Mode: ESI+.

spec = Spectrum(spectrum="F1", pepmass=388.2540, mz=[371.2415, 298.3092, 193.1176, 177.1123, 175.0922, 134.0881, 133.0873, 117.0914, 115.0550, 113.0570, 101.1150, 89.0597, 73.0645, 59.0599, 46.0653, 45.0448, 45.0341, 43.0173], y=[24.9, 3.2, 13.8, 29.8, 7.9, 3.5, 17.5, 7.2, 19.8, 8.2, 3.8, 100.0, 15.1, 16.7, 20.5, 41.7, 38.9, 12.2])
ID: Tentative composition C16H38NO9+. Estimated probability 0.64. Observed at 116.5 min.
Peak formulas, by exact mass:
43.0173: C2H3O+
45.0341: C2H5O+
73.0645: C4H9O+
89.0597: C4H9O2+
115.0550: C9H7+
117.0914: C6H13O2+
177.1123: C8H17O4+

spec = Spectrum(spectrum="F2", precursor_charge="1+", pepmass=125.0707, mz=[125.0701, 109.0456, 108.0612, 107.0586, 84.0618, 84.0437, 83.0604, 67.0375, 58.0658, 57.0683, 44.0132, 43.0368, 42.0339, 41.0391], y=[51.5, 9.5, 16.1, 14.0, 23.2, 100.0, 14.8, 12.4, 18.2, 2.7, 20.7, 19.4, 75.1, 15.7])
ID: Tentative composition C6H9N2O+. A better scan would help confirm this. Estimated probability 0.89. Observed at 116.8 min.
Peak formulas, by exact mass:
41.0391: C3H5+ loss of C3H4N2O
42.0339: C2H4N+ loss of C4H5NO
44.0132: CH2NO+ loss of C5H7N
58.0658: C3H8N+ loss of C3HNO
83.0604: C4H7N2+ loss of C2H2O
84.0437: C4H6NO+ loss of C2H3N
125.0701: C6H9N2O+ (precursor)

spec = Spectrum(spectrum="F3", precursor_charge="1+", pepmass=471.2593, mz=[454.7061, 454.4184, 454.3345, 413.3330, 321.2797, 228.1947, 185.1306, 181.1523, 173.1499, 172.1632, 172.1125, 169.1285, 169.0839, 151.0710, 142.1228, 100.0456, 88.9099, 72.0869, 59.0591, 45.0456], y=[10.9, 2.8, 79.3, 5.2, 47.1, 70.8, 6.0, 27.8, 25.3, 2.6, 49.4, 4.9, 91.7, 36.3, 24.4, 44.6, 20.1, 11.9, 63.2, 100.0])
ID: Fragments with one fitting formula: 172.1125 C12H14N+, 59.0591 C2H7N2+. Observed at 117.1 min.

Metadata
Source: Homo sapiens
Instrument: 6545 Q-TOF LC/MS
Dose: 10 uL injection
Data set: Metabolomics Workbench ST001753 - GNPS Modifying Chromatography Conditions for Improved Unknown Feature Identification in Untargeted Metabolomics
